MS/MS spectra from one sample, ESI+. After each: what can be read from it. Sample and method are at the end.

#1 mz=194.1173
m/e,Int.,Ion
194.1178,100,precursor
149.1321,1,
149.0956,1,
148.1205,3,
147.1170,14,
136.0477,3,
135.1171,3,C10H15+ loss of CHNO2
135.0441,58,C8H7O2+ loss of C3H9N
133.1013,3,C10H13+ loss of CH3NO2
130.9893,8,
129.9787,2,
119.0861,3,C9H11+ loss of C2H5NO2
112.9785,6,
112.9668,2,
111.9684,9,
107.0856,1,
107.0491,3,C7H7O+ loss of C4H9NO
105.0699,1,
81.0702,1,
71.9522,21,
58.0657,18,C3H8N+
Annotation: C11H16NO2+; most likely C11H16NO2 as [M]+. No structure assigned. Confidence 0.79. Eluted at 253 s.
Chance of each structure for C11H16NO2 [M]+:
0.48 (4-carboxyphenyl)methyl-trimethylazanium, C[N+](C)(C)Cc1ccc(C(=O)O)cc1
0.03 (3-carboxyphenyl)methyl-trimethylazanium, C[N+](C)(C)Cc1cccc(C(=O)O)c1
0.49 none of these

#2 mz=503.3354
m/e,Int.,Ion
408.0449,61,
395.9122,70,
346.1513,91,
345.1431,70,
205.7974,62,
157.1005,78,C12H13+
131.0859,84,C10H11+
121.1013,77,C9H13+
109.1014,100,C8H13+
95.0857,85,C7H11+
58.0819,71,
Annotation: Tentative composition C28H48NaO6+. This scan alone may not settle the call. Confidence 0.60. Eluted at 255 s.

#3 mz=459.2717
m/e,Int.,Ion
459.2729,100,precursor
339.9829,10,
292.2005,7,
253.9502,9,
171.1166,10,C13H15+
151.1112,9,C10H15O+
149.1327,8,C11H17+
141.0901,7,
133.1009,10,C10H13+
121.1011,7,C9H13+
119.0858,11,C9H11+
109.1016,7,C8H13+
107.0858,12,C8H11+
105.0705,9,C8H9+
95.0859,12,C7H11+
Annotation: Tentative composition C25H40NaO6+. Confidence 0.76. Eluted at 255 s.

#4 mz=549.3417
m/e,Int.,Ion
549.3419,25,precursor
426.2747,2,
425.2675,11,C25H35N3O3+•
424.2595,8,C25H34N3O3+
301.1872,11,
300.1830,100,C18H24N2O2+•
299.1752,41,C18H23N2O2+
285.1588,2,
227.1550,3,
Annotation: Tentative composition C32H45N4O4+. This scan alone may not settle the call. Confidence 0.82. Eluted at 256 s.

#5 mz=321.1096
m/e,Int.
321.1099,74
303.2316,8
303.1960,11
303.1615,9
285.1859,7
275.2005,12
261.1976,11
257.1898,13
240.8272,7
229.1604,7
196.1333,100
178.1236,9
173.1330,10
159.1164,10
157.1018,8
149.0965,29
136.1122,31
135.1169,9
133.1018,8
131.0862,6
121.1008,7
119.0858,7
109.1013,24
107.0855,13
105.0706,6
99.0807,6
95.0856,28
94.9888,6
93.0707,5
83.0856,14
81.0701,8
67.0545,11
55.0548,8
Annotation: Tentative composition C18H18NaO4+. This scan alone may not settle the call. Eluted at 257 s.

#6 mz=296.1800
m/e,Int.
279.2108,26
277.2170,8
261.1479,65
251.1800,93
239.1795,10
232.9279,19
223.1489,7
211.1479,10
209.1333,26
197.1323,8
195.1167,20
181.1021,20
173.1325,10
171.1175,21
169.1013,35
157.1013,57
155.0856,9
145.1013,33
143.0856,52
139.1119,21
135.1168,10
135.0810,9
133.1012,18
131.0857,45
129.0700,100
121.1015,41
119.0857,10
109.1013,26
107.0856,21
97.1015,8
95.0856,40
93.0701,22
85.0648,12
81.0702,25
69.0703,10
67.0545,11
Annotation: Low-mass fragments fit 173.1325 C13H17+, 145.1013 C11H13+, 139.1119 C9H15O+, 135.1168 C10H15+, 135.0810 C9H11O+, 133.1012 C10H13+, 131.0857 C10H11+, 121.1015 C9H13+, 119.0857 C9H11+, 109.1013 C8H13+, 107.0856 C8H11+, 97.1015 C7H13+, 95.0856 C7H11+, 93.0701 C7H9+, 85.0648 C5H9O+, 81.0702 C6H9+, 69.0703 C5H9+, 67.0545 C5H7+. Formula: undetermined. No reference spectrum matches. Eluted at 258 s.

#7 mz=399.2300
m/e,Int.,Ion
399.2270,6,precursor
381.3167,5,
352.2508,2,
317.2119,3,
293.1855,30,C16H25N2O3+
275.1743,11,
274.1435,12,C16H20NO3+
168.1021,100,C9H14NO2+
159.1172,3,
150.0918,16,C9H12NO+
147.1169,2,
145.1010,2,
133.1016,2,
126.0918,3,
125.0963,3,
121.1013,6,C9H13+
119.0856,3,
109.1014,7,C8H13+
108.0809,17,C7H10N+
107.0856,7,C8H11+
107.0493,30,C7H7O+
95.0858,7,C7H11+
83.0858,2,
81.0700,3,
69.0705,2,
55.0547,2,
Annotation: C23H31N2O4+; most likely C23H30N2O4 as [M+H]+. No structure assigned. Confidence 0.82. Eluted at 259 s.

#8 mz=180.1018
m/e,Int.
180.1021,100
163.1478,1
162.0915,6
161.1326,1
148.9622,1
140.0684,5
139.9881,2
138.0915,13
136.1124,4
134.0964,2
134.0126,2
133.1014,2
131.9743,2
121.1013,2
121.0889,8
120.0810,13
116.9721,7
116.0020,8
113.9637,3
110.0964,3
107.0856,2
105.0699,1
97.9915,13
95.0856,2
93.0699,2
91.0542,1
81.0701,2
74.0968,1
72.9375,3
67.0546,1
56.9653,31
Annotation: Ion formula C10H14NO2+; adduct and structure open. Eluted at 259 s.

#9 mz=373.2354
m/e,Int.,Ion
373.2361,98,precursor
356.2641,9,
355.2635,100,
354.2515,7,
337.2534,18,
319.2426,7,
247.1689,7,C16H23O2+
245.1537,7,C16H21O2+
241.1954,6,C18H25+
227.1797,11,C17H23+
213.1644,16,C16H21+
207.1385,8,C13H19O2+
199.1483,16,C15H19+
193.1225,7,C12H17O2+
187.1492,8,C14H19+
185.1319,11,C14H17+
175.1487,10,C13H19+
173.1328,11,C13H17+
161.1328,28,C12H17+
159.1172,35,C12H15+
147.1170,21,C11H15+
145.1017,17,C11H13+
135.1170,15,C10H15+
133.1013,17,C10H13+
131.0854,9,C10H11+
121.1012,14,C9H13+
119.0858,13,C9H11+
109.1014,10,C8H13+
107.0857,16,C8H11+
105.0700,17,C8H9+
101.0598,6,C5H9O2+
99.0441,10,C5H7O2+
97.0649,6,C6H9O+
95.0858,13,C7H11+
93.0701,10,C7H9+
81.0702,24,C6H9+
Annotation: Tentative composition C21H34NaO4+. Confidence 0.50. Eluted at 260 s.
Chance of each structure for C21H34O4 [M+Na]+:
0.38 Tetrahydrocorticosterone, CC12CC(O)C3C(CCC4CC(O)CCC43C)C1CCC2C(=O)CO
0.62 none of these

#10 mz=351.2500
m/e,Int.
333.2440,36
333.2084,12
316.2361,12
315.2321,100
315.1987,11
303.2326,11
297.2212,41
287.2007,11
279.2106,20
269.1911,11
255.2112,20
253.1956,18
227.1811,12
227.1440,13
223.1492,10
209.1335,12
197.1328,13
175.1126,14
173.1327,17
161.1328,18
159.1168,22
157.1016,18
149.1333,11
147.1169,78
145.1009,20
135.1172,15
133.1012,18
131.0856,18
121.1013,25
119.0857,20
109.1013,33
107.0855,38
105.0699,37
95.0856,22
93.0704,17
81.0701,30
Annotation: Low-mass fragments fit 149.1333 C11H17+, 147.1169 C11H15+, 145.1009 C11H13+, 135.1172 C10H15+, 133.1012 C10H13+, 131.0856 C10H11+, 121.1013 C9H13+, 119.0857 C9H11+, 109.1013 C8H13+, 107.0855 C8H11+, 105.0699 C8H9+, 95.0856 C7H11+, 93.0704 C7H9+, 81.0701 C6H9+. Formula: undetermined. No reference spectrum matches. Eluted at 260 s.

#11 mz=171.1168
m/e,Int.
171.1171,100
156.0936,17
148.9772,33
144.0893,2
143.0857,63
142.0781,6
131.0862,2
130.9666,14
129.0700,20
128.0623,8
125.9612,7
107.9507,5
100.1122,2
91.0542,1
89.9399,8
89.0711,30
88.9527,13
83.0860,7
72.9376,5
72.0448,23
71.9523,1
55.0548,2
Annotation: Tentative composition C13H15+. Possibly formed in the source. Eluted at 262 s.

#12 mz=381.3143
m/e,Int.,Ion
381.3139,64,precursor
341.1742,12,
253.1963,13,C19H25+
225.1639,8,C17H21+
211.1495,7,
173.1329,13,C13H17+
171.1174,13,C13H15+
170.9869,15,
161.1317,8,
159.1178,8,C12H15+
157.1024,8,C12H13+
147.1173,11,C11H15+
145.1021,13,C11H13+
145.0065,100,
131.0855,7,C10H11+
121.1017,8,C9H13+
119.0856,16,C9H11+
109.1012,14,C8H13+
109.0656,7,C7H9O+
107.0859,15,C8H11+
105.0703,6,C8H9+
102.0320,7,
95.0860,16,C7H11+
93.0705,30,C7H9+
83.0859,6,C6H11+
81.0704,15,C6H9+
67.0548,7,C5H7+
55.0551,5,C4H7+
Annotation: Ion formula C27H41O+; adduct and structure open. Class: Steroids and steroid derivatives. Confidence 0.91. Eluted at 262 s.
Chance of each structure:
0.05 CC(C=CC1CC1C)C1CCC2C3=CC=C4CC(O)CCC4(C)C3CCC21C as [M+H]+
0.05 C=C(C)CC=CC(C)C1CCC2C3=CC=C4CC(O)CCC4(C)C3CCC21C as [M+H]+
0.04 Secalciferol, C=C1CCC(O)CC1=CC=C1CCCC2(C)C1CCC2C(C)CCC(O)C(C)(C)O as [M+H-2H2O]+
0.04 CC(CCC(O)C(C)(C)O)C1CCC2C3=CC=C4CC(O)CCC4(C)C3CCC21C as [M+H-2H2O]+
0.82 none of these

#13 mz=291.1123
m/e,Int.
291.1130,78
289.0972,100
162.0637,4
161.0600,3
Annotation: Tentative composition C18H15N2O2+. This scan alone may not settle the call. Eluted at 262 s.

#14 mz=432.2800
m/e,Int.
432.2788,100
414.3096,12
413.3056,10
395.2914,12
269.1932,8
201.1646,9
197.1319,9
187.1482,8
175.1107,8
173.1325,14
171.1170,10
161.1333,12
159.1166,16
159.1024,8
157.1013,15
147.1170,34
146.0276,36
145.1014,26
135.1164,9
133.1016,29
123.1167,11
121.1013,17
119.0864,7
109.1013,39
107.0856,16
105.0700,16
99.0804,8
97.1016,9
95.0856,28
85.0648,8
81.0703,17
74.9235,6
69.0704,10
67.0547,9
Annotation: Tentatively Muricholic acid, CC(CCC(=O)O)C1CCC2C3C(O)C(O)C4CC(O)CCC4(C)C3CCC12C or a related isomer (C24H40O5, [M+Na]+). The selected precursor is its M+1 isotope peak. Confidence 0.51. Eluted at 263 s.

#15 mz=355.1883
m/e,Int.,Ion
355.1890,100,precursor
337.2525,20,
319.2417,11,
269.1902,9,C19H25O+ loss of CH3NaO3
247.1691,10,C16H23O2+
245.1539,14,C16H21O2+
241.1954,9,C18H25+
227.1792,14,C17H23+
227.1439,9,C16H19O+
213.1640,33,C16H21+
201.1639,8,C15H21+
199.1482,22,C15H19+
187.1483,10,C14H19+
185.1327,14,C14H17+
175.1481,8,C13H19+
173.1328,15,C13H17+
171.1170,9,C13H15+
161.1327,25,C12H17+
159.1170,39,C12H15+
157.1014,13,C12H13+
149.1327,8,C11H17+
147.1169,22,C11H15+
145.1012,26,C11H13+
135.1169,24,C10H15+
133.1013,24,C10H13+
131.0856,20,C10H11+
121.1013,16,C9H13+
119.0856,17,C9H11+
109.1013,14,C8H13+
107.0856,28,C8H11+
105.0700,32,C8H9+
101.0597,9,C5H9O2+
95.0856,21,C7H11+
93.0700,22,C7H9+
81.0701,42,C6H9+
67.0546,8,C5H7+
Annotation: C20H28NaO4+; most likely C20H28O4 as [M+Na]+. No structure assigned. Confidence 0.77. Eluted at 263 s.

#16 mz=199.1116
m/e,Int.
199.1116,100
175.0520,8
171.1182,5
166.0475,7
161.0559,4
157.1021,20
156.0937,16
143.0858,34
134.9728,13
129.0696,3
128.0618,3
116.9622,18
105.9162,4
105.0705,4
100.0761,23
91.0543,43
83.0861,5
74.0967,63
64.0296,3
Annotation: Ion formula C14H15O+; adduct and structure open. This scan alone may not settle the call. Eluted at 265 s.

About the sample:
Organism: Rattus norvegicus
Acquired on: Q Exactive
Preparation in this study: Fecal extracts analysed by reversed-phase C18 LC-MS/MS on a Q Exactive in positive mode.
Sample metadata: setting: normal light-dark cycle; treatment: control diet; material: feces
Title: ONR Primary - Rat - fecal
Keywords: ONR, Stool, metabolomics, sleep, GNPS
